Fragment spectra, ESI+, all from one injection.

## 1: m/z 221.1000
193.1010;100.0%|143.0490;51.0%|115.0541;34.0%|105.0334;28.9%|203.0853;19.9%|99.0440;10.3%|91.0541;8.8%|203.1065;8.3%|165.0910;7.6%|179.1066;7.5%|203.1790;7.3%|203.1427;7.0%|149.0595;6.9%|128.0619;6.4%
Fragments with one fitting formula: 115.0541 C9H7+, 91.0541 C7H7+. Retention time: 9.7 min.

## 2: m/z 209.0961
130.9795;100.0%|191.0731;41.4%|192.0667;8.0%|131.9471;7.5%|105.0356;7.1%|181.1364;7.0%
Ion formula C15H13O+; adduct and structure open. This scan alone may not settle the call. Some main peaks are unassigned, so the spectrum may be mixed. Retention time: 10.0 min.

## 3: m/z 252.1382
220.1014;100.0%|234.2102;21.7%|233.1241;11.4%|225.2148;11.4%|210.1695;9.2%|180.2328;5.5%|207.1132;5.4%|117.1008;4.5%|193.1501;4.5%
Ion formula C17H18NO+; adduct and structure open. This scan alone may not settle the call. Some main peaks are unassigned, so the spectrum may be mixed. Retention time: 10.5 min.

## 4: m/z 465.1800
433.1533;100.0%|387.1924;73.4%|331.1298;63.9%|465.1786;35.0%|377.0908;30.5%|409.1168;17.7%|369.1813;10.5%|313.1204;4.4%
Candidate ion formulas, none certain: C21H29N4O6S+ (score 0.34, explains 89%). Precursor loses CH4O to 433.1533, C4H8 to 409.1168. Retention time: 10.0 min.

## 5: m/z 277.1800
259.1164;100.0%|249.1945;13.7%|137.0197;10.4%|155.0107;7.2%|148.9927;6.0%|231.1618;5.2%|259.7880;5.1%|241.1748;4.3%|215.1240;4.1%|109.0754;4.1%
Ion formula C17H25O3+; adduct and structure open. This scan alone may not settle the call. Some main peaks are unassigned, so the spectrum may be mixed. Retention time: 9.9 min.

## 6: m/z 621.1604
621.1596;100.0% <C32H29O13+ (precursor)>|577.1331;67.7% <C30H25O12+>|193.0493;50.5% <C10H9O4+>|149.0231;40.4% <C8H5O3+>|237.0753;11.4% <C12H13O5+>|385.0910;4.0% <C20H17O8+>|533.1069;3.8% <C28H21O11+>|201.1116;3.5% <C10H17O4+>
Tentative composition C32H29O13+. Another ion of the same compound would help confirm this. Retention time: 9.9 min.

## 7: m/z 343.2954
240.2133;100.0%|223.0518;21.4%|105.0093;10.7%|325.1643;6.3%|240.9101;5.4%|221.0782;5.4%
Tentative composition C19H39N2O3+. Some main peaks are unassigned, so the spectrum may be mixed. Retention time: 10.4 min.

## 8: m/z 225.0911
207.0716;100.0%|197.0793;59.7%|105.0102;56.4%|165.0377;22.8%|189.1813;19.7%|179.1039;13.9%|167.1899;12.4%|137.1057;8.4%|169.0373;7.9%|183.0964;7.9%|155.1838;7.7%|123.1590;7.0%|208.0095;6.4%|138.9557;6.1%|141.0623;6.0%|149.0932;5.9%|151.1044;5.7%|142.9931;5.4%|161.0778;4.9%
Ion formula C15H13O2+; adduct and structure open. This scan alone may not settle the call. Some main peaks are unassigned, so the spectrum may be mixed. Retention time: 9.8 min.

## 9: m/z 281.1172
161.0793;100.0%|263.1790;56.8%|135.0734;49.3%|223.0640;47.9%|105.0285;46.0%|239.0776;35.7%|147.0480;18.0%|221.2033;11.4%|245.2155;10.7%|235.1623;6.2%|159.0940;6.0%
Ion formula C18H17O3+; adduct and structure open. This scan alone may not settle the call. Some main peaks are unassigned, so the spectrum may be mixed. Retention time: 10.2 min.

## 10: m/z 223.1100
205.1012;100.0% <C16H13+>|105.0105;44.3%|145.0036;31.0%|195.2080;10.2%|167.1304;9.3%|165.1641;9.0%|177.1773;7.8%|117.0756;6.8%|207.1505;4.1%
Likely formula C16H14O ([M+H]+, ion C16H15O+). This scan alone may not settle the call. Retention time: 10.5 min.
Candidates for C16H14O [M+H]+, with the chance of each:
  Dypnone, CC(=CC(=O)c1ccccc1)c1ccccc1 12%
  3-(4-methylphenyl)-1-phenylprop-2-en-1-one, Cc1ccc(C=CC(=O)c2ccccc2)cc1 8%
  3-cyclohepta-1,3,6-trien-1-yl-1-phenylprop-2-en-1-one, O=C(C=CC1=CC=CCC=C1)c1ccccc1 5%
  3-cyclohepta-1,4,6-trien-1-yl-1-phenylprop-2-en-1-one, O=C(C=CC1=CCC=CC=C1)c1ccccc1 3%
  something else 72%

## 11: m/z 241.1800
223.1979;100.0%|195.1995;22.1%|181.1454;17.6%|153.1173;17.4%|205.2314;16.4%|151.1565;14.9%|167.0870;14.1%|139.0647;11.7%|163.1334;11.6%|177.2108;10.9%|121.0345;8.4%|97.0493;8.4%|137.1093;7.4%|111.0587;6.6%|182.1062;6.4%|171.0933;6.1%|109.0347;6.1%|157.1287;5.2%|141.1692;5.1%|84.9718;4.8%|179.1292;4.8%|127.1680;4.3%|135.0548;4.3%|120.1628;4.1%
Ion formula C14H25O3+; adduct and structure open. This scan alone may not settle the call. Some main peaks are unassigned, so the spectrum may be mixed. Retention time: 9.7 min.

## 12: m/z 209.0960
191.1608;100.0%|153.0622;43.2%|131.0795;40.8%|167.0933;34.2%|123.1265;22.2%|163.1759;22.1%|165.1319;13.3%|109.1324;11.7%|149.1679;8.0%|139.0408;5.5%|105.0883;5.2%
Ion formula C15H13O+; adduct and structure open. This scan alone may not settle the call. Some main peaks are unassigned, so the spectrum may be mixed. Retention time: 10.0 min.

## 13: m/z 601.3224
201.1118;100.0% <C10H17O4+>|129.0544;55.9% <C6H9O3+>|111.0440;54.7% <C6H7O2+>|183.1012;46.1% <C10H15O3+>|255.1586;19.0% <C14H23O4+>|101.0596;16.4% <C5H9O2+>|147.0649;9.9% <C6H11O4+>|401.2164;6.0% <C20H33O8+>|329.1590;4.6% <C16H25O7+>
Likely (AA-BD)3 cyclic, O=C1CCCCC(=O)OCCCCOC(=O)CCCCC(=O)OCCCCOC(=O)CCCCC(=O)OCCCCO1 (C30H48O12, [M+H]+). Class: Carboxylic acids and derivatives. Retention time: 9.9 min.
Candidates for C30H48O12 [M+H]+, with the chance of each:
  (AA-BD)3 cyclic, O=C1CCCCC(=O)OCCCCOC(=O)CCCCC(=O)OCCCCOC(=O)CCCCC(=O)OCCCCO1 81%
  something else 19%

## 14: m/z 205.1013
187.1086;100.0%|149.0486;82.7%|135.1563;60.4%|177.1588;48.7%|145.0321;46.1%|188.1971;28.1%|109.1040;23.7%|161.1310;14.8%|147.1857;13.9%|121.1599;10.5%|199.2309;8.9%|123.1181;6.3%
Tentative composition C16H13+. Another ion of the same compound would help confirm this. Some main peaks are unassigned, so the spectrum may be mixed. Retention time: 10.2 min.

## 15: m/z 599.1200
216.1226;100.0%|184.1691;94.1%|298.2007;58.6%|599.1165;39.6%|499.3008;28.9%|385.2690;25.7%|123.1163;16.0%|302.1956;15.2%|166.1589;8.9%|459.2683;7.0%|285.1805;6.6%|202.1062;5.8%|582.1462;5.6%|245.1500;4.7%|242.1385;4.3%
Fragments with one fitting formula: 166.1589 C11H20N+, 123.1163 C9H15+. Retention time: 10.5 min.

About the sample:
Source: Homo sapiens
Mass spectrometer: LTQ Orbitrap Velos
This injection: method: lipidomics, positive mode, LC-MS/MS, LTQ Orbitrap Velos; treatment: icMERS-CoV infection; time: 0 h; extract: MPLEx chloroform/methanol, lipid phase; material: primary human airway epithelial cells
Data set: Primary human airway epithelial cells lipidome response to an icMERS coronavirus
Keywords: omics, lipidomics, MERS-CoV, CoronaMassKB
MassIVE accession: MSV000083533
